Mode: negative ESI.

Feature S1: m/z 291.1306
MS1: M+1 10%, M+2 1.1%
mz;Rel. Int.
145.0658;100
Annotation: Best ion formula, uncertain: C10H19N4O6-. This ion alone may not settle the call. RT = 720 s CE 35.

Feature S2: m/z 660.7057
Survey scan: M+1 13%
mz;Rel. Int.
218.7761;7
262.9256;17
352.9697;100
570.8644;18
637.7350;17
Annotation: Likely inorganic or metal-containing ion. (p = 0.65). RT = 353 s CE 35.

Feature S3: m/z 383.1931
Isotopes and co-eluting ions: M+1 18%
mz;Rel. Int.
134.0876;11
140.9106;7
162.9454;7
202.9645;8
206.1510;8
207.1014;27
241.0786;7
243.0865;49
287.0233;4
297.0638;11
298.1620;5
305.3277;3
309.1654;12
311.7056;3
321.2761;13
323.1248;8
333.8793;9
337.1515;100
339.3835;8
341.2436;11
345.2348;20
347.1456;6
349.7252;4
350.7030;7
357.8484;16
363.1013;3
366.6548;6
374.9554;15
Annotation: Mass differences fit C2H6O to 337.1515. Tentative formulas, best first: C17H27N4O6- (36% of fragment height). RT = 1761 s CE 35.

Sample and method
Listed for the study as a whole: Petroselinum crispum, blank sample
Mass spectrometer: LTQ-FT (Thermo Fisher Scientific)
Sample: organism: Petroselinum crispum; treatment: cultivation shelf grown; cultivar: Paramount
Title: LC-MS analysis of parsley
Accession: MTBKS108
